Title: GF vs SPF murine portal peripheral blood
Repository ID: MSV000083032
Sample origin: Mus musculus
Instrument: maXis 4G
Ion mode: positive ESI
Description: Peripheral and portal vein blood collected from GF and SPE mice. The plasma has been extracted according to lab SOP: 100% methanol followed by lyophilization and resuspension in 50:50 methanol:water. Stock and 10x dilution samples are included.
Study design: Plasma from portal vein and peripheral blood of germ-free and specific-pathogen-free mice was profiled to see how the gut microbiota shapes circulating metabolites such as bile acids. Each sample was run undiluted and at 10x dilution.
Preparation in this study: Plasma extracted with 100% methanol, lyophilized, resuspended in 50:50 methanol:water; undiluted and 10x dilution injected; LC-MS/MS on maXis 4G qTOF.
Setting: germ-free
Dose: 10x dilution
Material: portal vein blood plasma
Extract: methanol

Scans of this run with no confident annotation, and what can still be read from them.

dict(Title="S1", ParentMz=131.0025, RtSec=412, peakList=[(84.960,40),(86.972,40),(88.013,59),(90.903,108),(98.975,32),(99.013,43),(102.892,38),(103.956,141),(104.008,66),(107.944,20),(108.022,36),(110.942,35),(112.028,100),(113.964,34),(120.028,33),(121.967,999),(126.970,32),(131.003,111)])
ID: Reads as inorganic or metal-containing ion. Estimated probability 0.80.

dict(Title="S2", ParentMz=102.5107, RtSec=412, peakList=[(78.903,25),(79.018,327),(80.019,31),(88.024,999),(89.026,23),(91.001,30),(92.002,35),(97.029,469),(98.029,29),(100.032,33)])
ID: No confident match or formula.

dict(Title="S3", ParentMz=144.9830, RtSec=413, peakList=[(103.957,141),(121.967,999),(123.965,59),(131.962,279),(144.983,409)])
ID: Likely chromium adduct ion: CrC2H7NO3+. A better scan would help confirm this. Estimated probability 0.72.

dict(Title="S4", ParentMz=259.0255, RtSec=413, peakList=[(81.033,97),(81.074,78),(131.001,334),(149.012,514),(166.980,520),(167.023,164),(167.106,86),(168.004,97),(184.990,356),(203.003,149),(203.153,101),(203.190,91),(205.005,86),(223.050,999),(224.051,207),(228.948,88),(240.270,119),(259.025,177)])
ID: Mass differences fit HCl to 223.050.

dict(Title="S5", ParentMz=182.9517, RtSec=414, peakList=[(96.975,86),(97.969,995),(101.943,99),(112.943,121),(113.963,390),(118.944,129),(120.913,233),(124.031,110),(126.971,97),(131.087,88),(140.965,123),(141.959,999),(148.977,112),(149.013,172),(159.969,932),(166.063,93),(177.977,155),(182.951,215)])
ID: Reads as inorganic or metal-containing ion. Estimated probability 0.80.

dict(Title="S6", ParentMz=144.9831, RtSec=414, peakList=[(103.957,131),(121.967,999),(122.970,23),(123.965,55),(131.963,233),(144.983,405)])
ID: Likely chromium adduct ion: CrC2H7NO3+. A better scan would help confirm this. Estimated probability 0.65.

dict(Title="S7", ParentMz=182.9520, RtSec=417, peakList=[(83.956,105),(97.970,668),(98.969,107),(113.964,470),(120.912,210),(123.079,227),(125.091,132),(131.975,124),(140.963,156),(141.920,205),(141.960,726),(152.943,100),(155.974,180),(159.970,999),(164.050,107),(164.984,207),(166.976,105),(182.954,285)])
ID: Reads as inorganic or metal-containing ion. A better scan would help confirm this. Estimated probability 0.78.

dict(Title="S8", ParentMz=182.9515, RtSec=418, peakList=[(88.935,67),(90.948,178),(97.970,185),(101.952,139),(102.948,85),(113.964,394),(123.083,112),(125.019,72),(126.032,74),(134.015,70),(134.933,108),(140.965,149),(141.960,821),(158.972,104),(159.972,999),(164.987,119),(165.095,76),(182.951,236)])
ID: Reads as inorganic or metal-containing ion. A better scan would help confirm this. Estimated probability 0.78.

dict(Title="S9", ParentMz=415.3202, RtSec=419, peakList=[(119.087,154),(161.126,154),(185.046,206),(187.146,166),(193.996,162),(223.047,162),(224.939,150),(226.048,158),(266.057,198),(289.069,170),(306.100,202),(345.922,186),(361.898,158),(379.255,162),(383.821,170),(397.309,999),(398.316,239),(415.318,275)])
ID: Composition C27H43O3+; not identified further. Much of the strong signal is not assigned to this ion.

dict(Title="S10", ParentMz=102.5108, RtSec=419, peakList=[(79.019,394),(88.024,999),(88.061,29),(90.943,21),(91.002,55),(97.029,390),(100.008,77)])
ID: Not annotated.

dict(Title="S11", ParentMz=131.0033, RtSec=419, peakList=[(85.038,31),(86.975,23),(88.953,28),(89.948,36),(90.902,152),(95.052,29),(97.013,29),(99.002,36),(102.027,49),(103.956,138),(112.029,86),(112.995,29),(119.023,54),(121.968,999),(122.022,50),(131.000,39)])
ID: Reads as inorganic or metal-containing ion. Estimated probability 0.80.

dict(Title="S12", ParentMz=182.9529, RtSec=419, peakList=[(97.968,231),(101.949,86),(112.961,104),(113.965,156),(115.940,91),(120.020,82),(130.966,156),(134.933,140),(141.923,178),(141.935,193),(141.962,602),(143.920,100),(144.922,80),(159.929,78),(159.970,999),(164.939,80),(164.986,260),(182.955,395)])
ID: Reads as inorganic or metal-containing ion. A better scan would help confirm this. Estimated probability 0.65.

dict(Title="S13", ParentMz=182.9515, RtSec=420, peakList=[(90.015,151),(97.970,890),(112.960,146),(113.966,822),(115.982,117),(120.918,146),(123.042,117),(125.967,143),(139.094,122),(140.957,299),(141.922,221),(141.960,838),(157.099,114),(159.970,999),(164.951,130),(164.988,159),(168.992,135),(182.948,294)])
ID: Reads as inorganic or metal-containing ion. A better scan would help confirm this. Estimated probability 0.78.

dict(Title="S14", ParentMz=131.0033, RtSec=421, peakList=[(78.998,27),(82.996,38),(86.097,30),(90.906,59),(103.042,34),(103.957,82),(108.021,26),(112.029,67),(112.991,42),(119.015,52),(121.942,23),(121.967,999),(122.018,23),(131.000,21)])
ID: Reads as inorganic or metal-containing ion. Estimated probability 0.80.

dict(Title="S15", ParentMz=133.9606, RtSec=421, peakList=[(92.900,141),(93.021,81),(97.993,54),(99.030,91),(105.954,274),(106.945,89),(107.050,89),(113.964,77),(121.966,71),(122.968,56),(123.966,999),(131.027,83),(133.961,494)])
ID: Reads as inorganic or metal-containing ion. A better scan would help confirm this. Estimated probability 0.78.

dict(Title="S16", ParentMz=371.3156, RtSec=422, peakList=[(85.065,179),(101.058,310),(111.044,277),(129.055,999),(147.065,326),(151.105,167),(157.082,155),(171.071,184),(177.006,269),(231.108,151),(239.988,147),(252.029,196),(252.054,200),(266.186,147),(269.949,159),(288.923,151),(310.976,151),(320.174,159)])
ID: Composition C22H43O4+; not identified further. Much of the strong signal is not assigned to this ion.

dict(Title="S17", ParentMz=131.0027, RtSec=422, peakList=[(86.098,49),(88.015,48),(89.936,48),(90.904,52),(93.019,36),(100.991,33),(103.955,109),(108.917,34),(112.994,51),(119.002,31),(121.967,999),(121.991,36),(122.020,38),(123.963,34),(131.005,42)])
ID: Reads as inorganic or metal-containing ion. Estimated probability 0.80.

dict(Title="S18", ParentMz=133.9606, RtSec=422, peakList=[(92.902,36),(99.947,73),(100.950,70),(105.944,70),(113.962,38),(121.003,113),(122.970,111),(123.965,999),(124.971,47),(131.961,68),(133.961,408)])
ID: Reads as inorganic or metal-containing ion. Estimated probability 0.80.

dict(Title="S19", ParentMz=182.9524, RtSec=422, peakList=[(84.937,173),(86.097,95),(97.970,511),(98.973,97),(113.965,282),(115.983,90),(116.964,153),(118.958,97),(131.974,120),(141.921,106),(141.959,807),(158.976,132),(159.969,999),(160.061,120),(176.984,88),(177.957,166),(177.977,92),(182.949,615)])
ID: Reads as inorganic or metal-containing ion. Estimated probability 0.80.

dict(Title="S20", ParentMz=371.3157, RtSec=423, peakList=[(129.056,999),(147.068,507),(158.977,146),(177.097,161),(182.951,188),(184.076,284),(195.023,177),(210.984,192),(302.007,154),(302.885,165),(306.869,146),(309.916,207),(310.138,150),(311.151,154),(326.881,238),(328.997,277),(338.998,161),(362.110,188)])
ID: Tentative composition C22H43O4+. Much of the strong signal is not assigned to this ion.

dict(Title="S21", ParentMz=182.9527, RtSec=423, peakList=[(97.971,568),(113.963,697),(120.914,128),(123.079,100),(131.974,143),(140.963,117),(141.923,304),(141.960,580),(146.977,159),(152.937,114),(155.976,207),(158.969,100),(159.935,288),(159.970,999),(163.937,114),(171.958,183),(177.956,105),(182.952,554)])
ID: Reads as inorganic or metal-containing ion. A better scan would help confirm this. Estimated probability 0.78.

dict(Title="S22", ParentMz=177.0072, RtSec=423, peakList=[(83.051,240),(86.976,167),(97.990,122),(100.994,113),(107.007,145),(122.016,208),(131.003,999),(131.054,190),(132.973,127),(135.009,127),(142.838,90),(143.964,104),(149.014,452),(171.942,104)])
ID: Reads as metal adduct ion. A better scan would help confirm this. Estimated probability 0.95.

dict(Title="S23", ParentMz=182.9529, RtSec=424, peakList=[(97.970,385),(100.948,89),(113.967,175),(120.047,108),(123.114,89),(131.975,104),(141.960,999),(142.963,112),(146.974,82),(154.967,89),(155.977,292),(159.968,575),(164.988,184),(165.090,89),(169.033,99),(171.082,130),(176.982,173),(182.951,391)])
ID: Reads as inorganic or metal-containing ion. A better scan would help confirm this. Estimated probability 0.77.

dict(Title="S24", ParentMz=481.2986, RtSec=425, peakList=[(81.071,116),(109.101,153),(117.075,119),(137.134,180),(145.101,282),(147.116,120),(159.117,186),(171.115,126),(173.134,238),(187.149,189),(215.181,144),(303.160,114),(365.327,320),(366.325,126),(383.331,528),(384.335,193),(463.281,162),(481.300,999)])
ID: Tentative composition C27H45O5S+. The call may need more than this one scan. Estimated probability 0.55.
Assigned peaks: 81.071 = C6H9+; 109.101 = C8H13+; 137.134 = C10H17+; 145.101 = C11H13+; 159.117 = C12H15+; 173.134 = C13H17+; 187.149 = C14H19+; 215.181 = C16H23+; 303.160 = C18H23O4+; 365.327 = C24H45S+; 383.331 = C27H43O+ (loss of H2O4S); 481.300 = C27H45O5S+ (precursor)

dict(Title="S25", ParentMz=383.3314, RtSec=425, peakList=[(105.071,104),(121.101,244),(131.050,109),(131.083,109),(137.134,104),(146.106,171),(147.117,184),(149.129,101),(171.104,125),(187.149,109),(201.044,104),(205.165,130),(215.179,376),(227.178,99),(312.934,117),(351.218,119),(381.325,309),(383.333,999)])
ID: Tentative composition C27H43O+.
